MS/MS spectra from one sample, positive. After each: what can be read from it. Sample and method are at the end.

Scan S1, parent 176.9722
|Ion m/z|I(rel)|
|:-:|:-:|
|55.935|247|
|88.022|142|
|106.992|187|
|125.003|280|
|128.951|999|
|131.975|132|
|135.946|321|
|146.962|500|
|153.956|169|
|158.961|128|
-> Likely inorganic or metal-containing ion. Confidence 0.80. Eluted at 0.1 min.

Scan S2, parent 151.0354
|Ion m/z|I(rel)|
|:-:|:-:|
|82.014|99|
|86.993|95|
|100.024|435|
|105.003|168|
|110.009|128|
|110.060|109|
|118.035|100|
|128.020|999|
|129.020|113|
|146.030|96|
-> Likely magnesium adduct ion: MgC5H7N2O2+. Confidence 0.79. Eluted at 0.1 min.

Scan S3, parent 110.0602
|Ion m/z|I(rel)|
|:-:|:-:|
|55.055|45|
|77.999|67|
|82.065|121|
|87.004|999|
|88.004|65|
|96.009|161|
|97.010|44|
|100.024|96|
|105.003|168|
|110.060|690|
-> The ion is C6H8NO+. This scan alone may not settle the call. Much of the strong signal is not assigned to this ion. Eluted at 0.1 min.

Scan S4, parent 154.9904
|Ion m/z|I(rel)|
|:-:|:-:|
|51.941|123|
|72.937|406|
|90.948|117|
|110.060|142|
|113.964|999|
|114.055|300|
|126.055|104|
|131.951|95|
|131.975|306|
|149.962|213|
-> Likely iron adduct ion: FeC4H7N2O+. Confidence 0.97. Eluted at 0.1 min.

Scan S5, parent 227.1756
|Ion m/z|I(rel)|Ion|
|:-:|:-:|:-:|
|55.055|75|C4H7+|
|80.948|89||
|90.977|616||
|100.112|999|C6H14N+|
|128.951|89||
|163.941|273||
|185.928|70||
|186.956|95||
|209.165|340|C12H21N2O+ (loss of H2O)|
|227.175|410|C12H23N2O2+ (precursor)|
-> Best ion formula, uncertain: C12H23N2O2+. Confidence 0.81. Eluted at 0.1 min.
Candidates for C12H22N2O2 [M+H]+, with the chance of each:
1,8-diazacyclotetradecane-2,7-dione, O=C1CCCCC(=O)NCCCCCCN1: 24%
something else: 76%

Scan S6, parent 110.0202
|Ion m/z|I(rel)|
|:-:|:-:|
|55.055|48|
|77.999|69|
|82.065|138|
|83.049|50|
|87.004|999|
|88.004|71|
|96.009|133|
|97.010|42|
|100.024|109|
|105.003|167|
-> Likely magnesium adduct ion: MgC2H4N3O+. Confidence 0.91. Eluted at 0.1 min.

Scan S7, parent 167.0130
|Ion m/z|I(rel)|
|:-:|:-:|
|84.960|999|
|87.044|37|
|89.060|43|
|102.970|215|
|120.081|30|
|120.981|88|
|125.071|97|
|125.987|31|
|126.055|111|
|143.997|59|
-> Likely calcium adduct ion: CaC5H7N2O2+. Confidence 0.65. Eluted at 0.2 min.

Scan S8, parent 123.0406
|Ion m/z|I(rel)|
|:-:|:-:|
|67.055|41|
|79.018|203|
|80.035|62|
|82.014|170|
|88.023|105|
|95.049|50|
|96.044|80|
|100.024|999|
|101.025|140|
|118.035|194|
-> Likely magnesium adduct ion: MgC4H7N2O+. Confidence 0.60. Eluted at 0.2 min.

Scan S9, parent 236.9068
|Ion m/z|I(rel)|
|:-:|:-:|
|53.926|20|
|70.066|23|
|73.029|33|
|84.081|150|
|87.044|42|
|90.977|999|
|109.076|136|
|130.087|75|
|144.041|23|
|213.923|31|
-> Likely inorganic or metal-containing ion. This scan alone may not settle the call. Confidence 0.78. Eluted at 0.2 min.

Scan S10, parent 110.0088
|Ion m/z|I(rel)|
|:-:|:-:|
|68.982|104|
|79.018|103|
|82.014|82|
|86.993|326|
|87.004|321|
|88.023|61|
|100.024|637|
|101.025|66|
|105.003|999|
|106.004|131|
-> Likely magnesium adduct ion: MgC3H4NO2+. Confidence 0.88. Eluted at 0.2 min.

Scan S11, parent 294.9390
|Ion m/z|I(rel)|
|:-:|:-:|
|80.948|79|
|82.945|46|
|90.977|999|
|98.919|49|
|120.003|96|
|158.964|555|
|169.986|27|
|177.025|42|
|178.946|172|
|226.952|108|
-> Likely inorganic or metal-containing ion. Confidence 0.80. Eluted at 0.2 min.

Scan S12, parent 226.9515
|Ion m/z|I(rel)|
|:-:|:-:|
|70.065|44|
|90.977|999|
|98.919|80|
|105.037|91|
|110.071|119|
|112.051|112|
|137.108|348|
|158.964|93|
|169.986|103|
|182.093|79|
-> Likely salt cluster ion: C3HO4F3Na3+. Confidence 0.97. Eluted at 0.2 min.

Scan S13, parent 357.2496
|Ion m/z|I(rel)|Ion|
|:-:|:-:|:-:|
|70.065|219|C4H8N+|
|72.081|208|C4H10N+|
|80.948|298||
|82.945|169||
|84.081|364|C5H10N+|
|170.093|289|C7H12N3O2+|
|178.946|185||
|229.155|194|C11H21N2O3+|
|241.030|279||
|357.250|999|C17H33N4O4+ (precursor)|
-> Best ion formula, uncertain: C17H33N4O4+. This scan alone may not settle the call. Confidence 0.74. Eluted at 0.2 min.

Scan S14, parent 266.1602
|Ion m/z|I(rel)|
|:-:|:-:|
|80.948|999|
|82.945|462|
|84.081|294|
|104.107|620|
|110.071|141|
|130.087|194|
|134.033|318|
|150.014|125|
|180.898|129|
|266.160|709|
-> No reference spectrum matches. Formula: undetermined. Losses from the precursor: C6H10O5 to 104.107. Low-mass fragments fit 104.107 C5H14NO+, 84.081 C5H10N+. Commonly read as 104.107 (choline), 84.081 (lysine or pipecolate immonium), though other structures fit. Eluted at 0.3 min.

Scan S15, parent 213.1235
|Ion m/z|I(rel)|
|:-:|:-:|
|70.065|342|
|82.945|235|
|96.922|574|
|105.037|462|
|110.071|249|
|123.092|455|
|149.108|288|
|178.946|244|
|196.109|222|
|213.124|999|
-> The ion is C10H17N2O3+. This scan alone may not settle the call. Eluted at 0.3 min.

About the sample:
Organism: Mus musculus
MS platform: Q Exactive
Material: feces
Treatment: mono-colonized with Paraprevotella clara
Project: Mono-Colonized GF Reporter Mice
MassIVE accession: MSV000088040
